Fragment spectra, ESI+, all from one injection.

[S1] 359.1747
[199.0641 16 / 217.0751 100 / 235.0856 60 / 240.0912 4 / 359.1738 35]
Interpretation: Reads as metal adduct ion. (p = 0.77). Retention 2.5 min.

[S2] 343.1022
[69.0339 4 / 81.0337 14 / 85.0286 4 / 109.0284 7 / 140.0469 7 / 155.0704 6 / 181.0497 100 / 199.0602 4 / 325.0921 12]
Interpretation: [M+H-H2O]+ of C15H20O10; a weak lead is COc1cc(C(=O)OCC2OC(O)C(O)C(O)C2O)cc(OC)c1O or something close to it. Class: Tannins. (p = 0.59). Retention 2.6 min.
Chance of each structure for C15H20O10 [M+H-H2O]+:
  COc1cc(C(=O)OCC2OC(O)C(O)C(O)C2O)cc(OC)c1O 0.59
  Benzoic acid + 1O, 2MeO, O-Hex, COc1cc(C(=O)OC2OC(CO)C(O)C(O)C2O)cc(OC)c1O 0.05
  something else 0.36
Assigned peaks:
  325.0921 C15H17O8+ (loss of H2O)
  199.0602 C9H11O5+
  181.0497 C9H9O4+
  155.0704 C8H11O3+
  109.0284 C6H5O2+
  85.0286 C4H5O2+
  81.0337 C5H5O+

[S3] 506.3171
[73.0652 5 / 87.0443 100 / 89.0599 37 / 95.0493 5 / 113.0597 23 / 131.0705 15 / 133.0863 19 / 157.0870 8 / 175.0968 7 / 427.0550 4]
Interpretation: Ion formula probably C21H48NO12+. Class: Organooxygen compounds. (p = 0.69). Retention 2.6 min.
Chance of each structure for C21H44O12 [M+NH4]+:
  OCCOCCOCC(COCCOCCO)(COCCOCCO)COCCOCCO 0.10
  COC(O)COCCOCCOCCOCCOCCOCCOCCOCCOCCO 0.05
  something else 0.85
Assigned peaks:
  175.0968 C8H15O4+
  157.0870 C8H13O3+
  133.0863 C6H13O3+
  131.0705 C6H11O3+
  113.0597 C6H9O2+
  95.0493 C6H7O+
  89.0599 C4H9O2+
  87.0443 C4H7O2+
  73.0652 C4H9O+

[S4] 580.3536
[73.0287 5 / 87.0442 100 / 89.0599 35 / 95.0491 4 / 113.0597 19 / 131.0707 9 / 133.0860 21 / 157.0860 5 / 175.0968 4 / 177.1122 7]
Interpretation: Ion formula probably C24H54NO14+. Class: Organooxygen compounds. (p = 0.66). Retention 2.6 min.
Chance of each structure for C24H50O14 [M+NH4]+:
  OCCOCCOCCOCCOCCOCCOCCOCCOCCOCCOCCOCCOO 0.20
  OCCOCCOCCOCCOCCOCCOOCCOCCOCCOCCOCCOCCO 0.04
  something else 0.76
Assigned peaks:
  177.1122 C8H17O4+
  175.0968 C8H15O4+
  157.0860 C8H13O3+
  133.0860 C6H13O3+
  131.0707 C6H11O3+
  113.0597 C6H9O2+
  95.0491 C6H7O+
  89.0599 C4H9O2+
  87.0442 C4H7O2+
  73.0287 C3H5O2+

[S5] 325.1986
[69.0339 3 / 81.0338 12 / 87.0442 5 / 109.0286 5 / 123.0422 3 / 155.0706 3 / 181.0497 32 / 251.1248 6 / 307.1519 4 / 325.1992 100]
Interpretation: Ion formula probably C16H30NaO5+. A better scan would help confirm this. Retention 2.7 min.

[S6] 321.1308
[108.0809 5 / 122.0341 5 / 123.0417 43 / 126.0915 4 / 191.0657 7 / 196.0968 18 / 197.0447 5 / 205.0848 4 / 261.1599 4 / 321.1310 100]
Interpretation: Ion formula probably C15H22NaO6+. A better scan would help confirm this. (p = 0.84). Retention 2.8 min.
Chance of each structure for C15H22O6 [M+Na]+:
  Phomopsolidone B, CC=C(C)C(=O)OC(C=CC(O)C(C)O)C1CCC(=O)O1 0.08
  CC=C(C)C(=O)OC1CCC(=O)OC1C=CC(O)C(C)O 0.05
  something else 0.87
Assigned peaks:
  321.1310 C15H22NaO6+ (precursor)
  197.0447 C9H9O5+
  123.0417 C5H8NaO2+

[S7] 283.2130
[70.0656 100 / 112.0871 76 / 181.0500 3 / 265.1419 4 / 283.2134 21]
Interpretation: Tentative formulas, best first: C14H27N4O2+ (score 0.62, explains 80%). If C14H27N4O2+: fragment formulas: 112.0871 C5H10N3+, 70.0656 C4H8N+. Retention 2.7 min.

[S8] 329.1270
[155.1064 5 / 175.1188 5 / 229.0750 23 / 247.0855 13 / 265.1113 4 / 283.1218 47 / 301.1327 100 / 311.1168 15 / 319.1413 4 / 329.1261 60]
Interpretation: Reads as metal adduct ion. (p = 0.79). Retention 2.7 min.

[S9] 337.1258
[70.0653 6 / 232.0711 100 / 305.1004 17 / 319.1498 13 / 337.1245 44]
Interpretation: Precursor loses CH4O to 305.1004. Fragments with one fitting formula: 70.0653 C4H8N+. Retention 2.6 min.

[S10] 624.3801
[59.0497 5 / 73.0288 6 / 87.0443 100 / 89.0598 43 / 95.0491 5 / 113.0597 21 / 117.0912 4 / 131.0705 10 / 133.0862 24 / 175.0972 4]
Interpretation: Fragments with one fitting formula: 133.0862 C6H13O3+, 131.0705 C6H11O3+, 113.0597 C6H9O2+, 89.0598 C4H9O2+, 87.0443 C4H7O2+, 73.0288 C3H5O2+, 59.0497 C3H7O+. Retention 2.7 min.

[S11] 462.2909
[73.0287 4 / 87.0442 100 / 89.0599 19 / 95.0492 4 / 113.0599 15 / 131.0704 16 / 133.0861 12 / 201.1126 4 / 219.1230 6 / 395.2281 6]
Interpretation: Ion C19H44NO11+, likely [M+NH4]+ of C19H40O11; structure open. Class: Organooxygen compounds. (p = 0.75). Retention 2.5 min.
Chance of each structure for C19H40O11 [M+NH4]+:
  COC(O)COCCOCCOCCOCCOCCOCCOCCOCCO 0.18
  OCCOCCOCCOCCOCCOCCOCCOCCOCCOCO 0.05
  something else 0.77
Assigned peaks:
  395.2281 C18H35O9+ (loss of CH9NO2)
  219.1230 C10H19O5+
  201.1126 C10H17O4+
  133.0861 C6H13O3+
  131.0704 C6H11O3+
  113.0599 C6H9O2+
  95.0492 C6H7O+
  89.0599 C4H9O2+
  87.0442 C4H7O2+
  73.0287 C3H5O2+

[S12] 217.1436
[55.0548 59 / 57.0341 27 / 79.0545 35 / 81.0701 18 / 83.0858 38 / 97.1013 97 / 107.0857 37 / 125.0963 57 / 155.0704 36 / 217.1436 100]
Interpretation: A weak lead: MG 8:0;O, C11H22O5, [M+H-H2O]+. (p = 0.78). Retention 2.5 min.
Assigned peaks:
  217.1436 C11H21O4+ (precursor)
  155.0704 C8H11O3+ (loss of C3H10O)
  125.0963 C8H13O+ (loss of C3H8O3)
  107.0857 C8H11+
  97.1013 C7H13+
  83.0858 C6H11+
  81.0701 C6H9+
  79.0545 C6H7+
  57.0341 C3H5O+
  55.0548 C4H7+

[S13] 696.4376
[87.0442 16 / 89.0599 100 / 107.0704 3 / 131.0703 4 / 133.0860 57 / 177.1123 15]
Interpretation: [M+NH4]+ of C30H62O16, probably HO-PEG15-OH, OCCOCCOCCOCCOCCOCCOCCOCCOCCOCCOCCOCCOCCOCCOCCO. Class: Organooxygen compounds. (p = 0.89). Retention 2.9 min.
Chance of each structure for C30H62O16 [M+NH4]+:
  HO-PEG15-OH, OCCOCCOCCOCCOCCOCCOCCOCCOCCOCCOCCOCCOCCOCCOCCO 0.89
  something else 0.11
Assigned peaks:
  177.1123 C8H17O4+ (piece *CCOCCOCCOCCO)
  133.0860 C6H13O3+ (piece *CCOCCOCCO)
  131.0703 C6H11O3+
  89.0599 C4H9O2+ (piece *CCOCCO)
  87.0442 C4H7O2+

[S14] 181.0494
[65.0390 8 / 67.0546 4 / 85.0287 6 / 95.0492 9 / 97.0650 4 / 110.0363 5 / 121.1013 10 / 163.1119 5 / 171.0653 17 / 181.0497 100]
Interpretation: Tentatively Syringic acid, COc1cc(C(=O)O)cc(OC)c1O (C9H10O5, [M+H-H2O]+). (p = 0.56). Retention 2.7 min.
Chance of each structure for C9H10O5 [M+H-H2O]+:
  Syringic acid, COc1cc(C(=O)O)cc(OC)c1O 0.56
  3-Hydroxy-4,5-dimethoxybenzoic acid, COc1cc(C(=O)O)cc(O)c1OC 0.05
  something else 0.39
Assigned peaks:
  181.0497 C9H9O4+ (precursor)
  110.0363 C6H6O2+•
  97.0650 C6H9O+ (loss of C3O3)
  95.0492 C6H7O+ (loss of C3H2O3)
  85.0287 C4H5O2+ (loss of C5H4O2)
  67.0546 C5H7+
  65.0390 C5H5+

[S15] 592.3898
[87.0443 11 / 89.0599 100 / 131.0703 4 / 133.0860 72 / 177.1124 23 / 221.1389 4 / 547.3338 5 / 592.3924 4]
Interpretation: Ion C26H58NO13+, likely [M+NH4]+ of C26H54O13; structure open. Class: Organooxygen compounds. (p = 0.77). Retention 2.7 min.
Chance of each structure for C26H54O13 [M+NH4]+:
  CCOCCOCCOCCOCCOCCOCCOCCOCCOCCOCCOCCOCCO 0.43
  OCCOCCOCCOCCOCCOCCCCOCCOCCOCCOCCOCCOCCO 0.05
  something else 0.52
Assigned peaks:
  592.3924 C26H58NO13+ (precursor)
  547.3338 C24H51O13+ (loss of C2H7N)
  177.1124 C8H17O4+
  133.0860 C6H13O3+
  131.0703 C6H11O3+
  89.0599 C4H9O2+
  87.0443 C4H7O2+

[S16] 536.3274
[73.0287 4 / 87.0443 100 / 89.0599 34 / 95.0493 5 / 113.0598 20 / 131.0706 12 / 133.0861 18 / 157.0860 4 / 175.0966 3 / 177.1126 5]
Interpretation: Ion C22H50NO13+, likely [M+NH4]+ of C22H46O13; structure open. Class: Organooxygen compounds. (p = 0.84). Retention 2.6 min.
Assigned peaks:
  177.1126 C8H17O4+
  133.0861 C6H13O3+
  131.0706 C6H11O3+
  113.0598 C6H9O2+
  95.0493 C6H7O+
  89.0599 C4H9O2+
  87.0443 C4H7O2+
  73.0287 C3H5O2+

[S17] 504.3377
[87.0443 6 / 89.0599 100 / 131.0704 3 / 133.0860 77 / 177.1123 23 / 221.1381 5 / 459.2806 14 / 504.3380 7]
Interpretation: Tentatively CCOCCOCCOCCOCCOCCOCCOCCOCCOCCOCCO (C22H46O11, [M+NH4]+). Class: Organooxygen compounds. (p = 0.64). Retention 2.6 min.
Chance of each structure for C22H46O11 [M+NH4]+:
  CCOCCOCCOCCOCCOCCOCCOCCOCCOCCOCCO 0.64
  OCCOCCOCCOCCOCCCCOCCOCCOCCOCCOCCO 0.03
  something else 0.33
Assigned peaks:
  504.3380 C22H50NO11+ (precursor)
  459.2806 C20H43O11+ (loss of C2H7N)
  221.1381 C10H21O5+
  177.1123 C8H17O4+
  133.0860 C6H13O3+
  89.0599 C4H9O2+
  87.0443 C4H7O2+

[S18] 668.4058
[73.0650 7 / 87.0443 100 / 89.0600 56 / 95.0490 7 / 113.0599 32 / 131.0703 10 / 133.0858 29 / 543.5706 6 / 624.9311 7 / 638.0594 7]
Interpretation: Fragments with one fitting formula: 133.0858 C6H13O3+, 131.0703 C6H11O3+, 113.0599 C6H9O2+, 95.0490 C6H7O+, 89.0600 C4H9O2+, 87.0443 C4H7O2+, 73.0650 C4H9O+. Retention 2.8 min.

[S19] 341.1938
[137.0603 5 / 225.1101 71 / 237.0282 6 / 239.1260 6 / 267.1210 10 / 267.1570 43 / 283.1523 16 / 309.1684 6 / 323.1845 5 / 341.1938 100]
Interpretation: Ion C16H30NaO6+, likely [M+Na]+ of C16H30O6; structure open. (p = 0.80). Retention 2.7 min.
Assigned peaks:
  341.1938 C16H30NaO6+ (precursor)
  309.1684 C15H26NaO5+ (loss of CH4O)
  283.1523 C13H24NaO5+ (loss of C3H6O)
  267.1570 C13H24NaO4+ (loss of C3H6O2)
  267.1210 C12H20NaO5+ (loss of C4H10O)
  239.1260 C11H20NaO4+
  225.1101 C10H18NaO4+
  137.0603 C8H9O2+

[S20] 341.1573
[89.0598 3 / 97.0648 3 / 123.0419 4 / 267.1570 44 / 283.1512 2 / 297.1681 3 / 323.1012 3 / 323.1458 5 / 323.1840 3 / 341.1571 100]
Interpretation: Ion formula probably C15H26NaO7+. (p = 0.64). Retention 2.9 min.
Assigned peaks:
  341.1571 C15H26NaO7+ (precursor)
  323.1458 C15H24NaO6+ (loss of H2O)
  297.1681 C14H26NaO5+ (loss of CO2)
  283.1512 C13H24NaO5+ (loss of C2H2O2)
  267.1570 C13H24NaO4+ (loss of C2H2O3)
  123.0419 C5H8NaO2+
  97.0648 C6H9O+
  89.0598 C4H9O2+

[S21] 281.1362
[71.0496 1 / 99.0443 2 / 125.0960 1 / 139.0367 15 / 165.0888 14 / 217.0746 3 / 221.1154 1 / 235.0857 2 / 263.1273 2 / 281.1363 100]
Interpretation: Ion C13H22NaO5+, likely [M+Na]+ of C13H22O5; structure open. (p = 0.73). Retention 2.6 min.
Assigned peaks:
  281.1363 C13H22NaO5+ (precursor)
  221.1154 C11H18NaO3+ (loss of C2H4O2)
  165.0888 C8H14NaO2+
  139.0367 C5H8NaO3+
  99.0443 C5H7O2+

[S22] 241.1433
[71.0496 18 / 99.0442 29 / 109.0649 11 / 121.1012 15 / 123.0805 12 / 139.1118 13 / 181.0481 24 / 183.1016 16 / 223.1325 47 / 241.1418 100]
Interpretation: Precursor loses H2O to 223.1325. Fragments with one fitting formula: 139.1118 C9H15O+, 123.0805 C8H11O+, 121.1012 C9H13+, 109.0649 C7H9O+, 99.0442 C5H7O2+, 71.0496 C4H7O+. Retention 2.7 min.

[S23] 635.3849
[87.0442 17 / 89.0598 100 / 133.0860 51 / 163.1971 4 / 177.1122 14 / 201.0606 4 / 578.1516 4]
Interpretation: [M+H]+ of C28H58O15, probably HO-PEG14-OH, OCCOCCOCCOCCOCCOCCOCCOCCOCCOCCOCCOCCOCCOCCO. (p = 0.83). Retention 2.9 min.
Chance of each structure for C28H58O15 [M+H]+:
  HO-PEG14-OH, OCCOCCOCCOCCOCCOCCOCCOCCOCCOCCOCCOCCOCCOCCO 0.83
  something else 0.17
Assigned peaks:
  177.1122 C8H17O4+ (piece *CCOCCOCCOCCO)
  133.0860 C6H13O3+ (piece *CCOCCOCCO)
  89.0598 C4H9O2+ (piece *CCOCCO)
  87.0442 C4H7O2+

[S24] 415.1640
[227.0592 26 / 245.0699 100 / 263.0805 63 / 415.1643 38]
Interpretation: No annotation. Retention 2.9 min.

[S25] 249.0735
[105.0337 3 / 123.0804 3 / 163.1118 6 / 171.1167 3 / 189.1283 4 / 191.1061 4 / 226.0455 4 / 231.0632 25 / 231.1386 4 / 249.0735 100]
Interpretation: Ion C11H14NaO5+, likely [M+Na]+ of C11H14O5; structure open. (p = 0.78). Retention 2.8 min.
Assigned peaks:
  249.0735 C11H14NaO5+ (precursor)
  231.0632 C11H12NaO4+ (loss of H2O)
  123.0804 C8H11O+
  105.0337 C7H5O+

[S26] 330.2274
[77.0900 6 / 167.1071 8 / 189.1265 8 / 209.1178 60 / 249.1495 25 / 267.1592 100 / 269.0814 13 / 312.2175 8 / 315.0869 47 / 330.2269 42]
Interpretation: Tentatively Arteether, CCOC1OC2OC3(C)CCC4C(C)CCC(C1C)C24OO3 (C17H28O5, [M+NH4]+). (p = 0.64). Retention 2.9 min.
Chance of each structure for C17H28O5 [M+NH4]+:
  Arteether, CCOC1OC2OC3(C)CCC4C(C)CCC(C1C)C24OO3 0.64
  CCOC1CC2C(C)CCC3C(C)COC4OC1(C)OOC432 0.08
  C=CCC1(C)OC2COC(C)(C)OC2C2OC(OCC)CC21 0.03
  something else 0.25
Assigned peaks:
  330.2269 C17H32NO5+ (precursor)
  312.2175 C17H30NO4+ (loss of H2O)
  267.1592 C15H23O4+ (loss of C2H9NO)
  249.1495 C15H21O3+ (loss of C2H11NO2)
  167.1071 C10H15O2+

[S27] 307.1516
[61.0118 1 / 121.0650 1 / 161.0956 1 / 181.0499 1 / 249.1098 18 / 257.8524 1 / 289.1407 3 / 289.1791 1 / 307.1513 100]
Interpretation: Ion C15H24NaO5+, likely [M+Na]+ of C15H24O5; structure open. A better scan would help confirm this. (p = 0.92). Retention 2.6 min.
Assigned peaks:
  307.1513 C15H24NaO5+ (precursor)
  289.1407 C15H22NaO4+ (loss of H2O)
  249.1098 C12H18NaO4+ (loss of C3H6O)
  181.0499 C9H9O4+
  161.0956 C11H13O+
  121.0650 C8H9O+

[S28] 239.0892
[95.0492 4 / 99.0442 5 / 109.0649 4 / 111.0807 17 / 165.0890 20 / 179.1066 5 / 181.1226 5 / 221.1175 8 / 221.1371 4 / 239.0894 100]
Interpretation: Ion C10H16NaO5+, likely [M+Na]+ of C10H16O5; structure open. (p = 0.74). Retention 2.5 min.
Assigned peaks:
  239.0894 C10H16NaO5+ (precursor)
  165.0890 C8H14NaO2+ (loss of C2H2O3)
  111.0807 C7H11O+
  109.0649 C7H9O+
  99.0442 C5H7O2+
  95.0492 C6H7O+

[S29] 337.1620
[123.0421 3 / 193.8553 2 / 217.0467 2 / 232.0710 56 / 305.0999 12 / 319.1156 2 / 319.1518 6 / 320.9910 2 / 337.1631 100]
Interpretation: Ion formula probably C16H26NaO6+. A better scan would help confirm this. (p = 0.73). Retention 2.6 min.
Assigned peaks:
  337.1631 C16H26NaO6+ (precursor)
  319.1518 C16H24NaO5+ (loss of H2O)
  123.0421 C5H8NaO2+

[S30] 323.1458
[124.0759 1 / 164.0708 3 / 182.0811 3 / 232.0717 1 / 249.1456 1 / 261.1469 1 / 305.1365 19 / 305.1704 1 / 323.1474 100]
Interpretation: Ion C15H24NaO6+, likely [M+Na]+ of C15H24O6; structure open. A better scan would help confirm this. (p = 0.89). Retention 2.6 min.
Assigned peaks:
  323.1474 C15H24NaO6+ (precursor)
  305.1365 C15H22NaO5+ (loss of H2O)
  261.1469 C14H22NaO3+ (loss of CH2O3)
  249.1456 C13H22NaO3+ (loss of C2H2O3)

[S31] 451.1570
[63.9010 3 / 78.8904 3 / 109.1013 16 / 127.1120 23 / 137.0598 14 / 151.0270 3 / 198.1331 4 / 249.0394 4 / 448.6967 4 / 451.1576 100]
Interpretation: Ion formula probably C20H28NaO10+. A better scan would help confirm this. (p = 0.86). Retention 2.9 min.
Assigned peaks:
  451.1576 C20H28NaO10+ (precursor)
  249.0394 C12H9O6+
  137.0598 C8H9O2+
  127.1120 C8H15O+
  109.1013 C8H13+

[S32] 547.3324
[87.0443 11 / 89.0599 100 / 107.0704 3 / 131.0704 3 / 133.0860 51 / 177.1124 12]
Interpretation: Tentatively dodecaethylene glycol, OCCOCCOCCOCCOCCOCCOCCOCCOCCOCCOCCOCCO (C24H50O13, [M+H]+). Class: Organooxygen compounds. (p = 0.60). Retention 2.7 min.
Chance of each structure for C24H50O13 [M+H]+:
  dodecaethylene glycol, OCCOCCOCCOCCOCCOCCOCCOCCOCCOCCOCCOCCO 0.60
  something else 0.40
Assigned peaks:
  177.1124 C8H17O4+
  133.0860 C6H13O3+
  89.0599 C4H9O2+
  87.0443 C4H7O2+

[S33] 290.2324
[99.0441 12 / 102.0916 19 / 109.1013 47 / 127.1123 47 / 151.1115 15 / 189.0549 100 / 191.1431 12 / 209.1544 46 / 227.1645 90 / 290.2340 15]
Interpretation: Ion C15H32NO4+, likely [M+NH4]+ of C15H28O4; structure open. (p = 0.81). Retention 2.7 min.
Assigned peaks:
  290.2340 C15H32NO4+ (precursor)
  227.1645 C13H23O3+ (loss of C2H9NO)
  209.1544 C13H21O2+ (loss of C2H11NO2)
  191.1431 C13H19O+ (loss of C2H13NO3)
  151.1115 C10H15O+
  127.1123 C8H15O+
  109.1013 C8H13+
  99.0441 C5H7O2+

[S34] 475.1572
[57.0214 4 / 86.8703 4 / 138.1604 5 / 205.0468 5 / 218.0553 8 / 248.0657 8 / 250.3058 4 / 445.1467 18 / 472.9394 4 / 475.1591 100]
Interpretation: Ion formula probably C22H28NaO10+. (p = 0.71). Retention 2.7 min.
Assigned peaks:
  475.1591 C22H28NaO10+ (precursor)
  445.1467 C21H26NaO9+ (loss of CH2O)
  248.0657 C11H13NaO5+•
  218.0553 C10H11NaO4+•
  205.0468 C9H10NaO4+

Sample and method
Organism: Homo sapiens
Acquired on: Q Exactive
Preparation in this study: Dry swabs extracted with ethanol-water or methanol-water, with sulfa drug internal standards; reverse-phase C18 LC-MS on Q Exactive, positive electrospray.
Extract: ethanol-water (9:1)
Method: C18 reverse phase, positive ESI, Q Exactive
Time: day 4
Material: feces swab
Treatment: bacteriophage therapy with antibiotics
Clinical group: Staphylococcus aureus device infection
Data set: Bacteriophage
Accession: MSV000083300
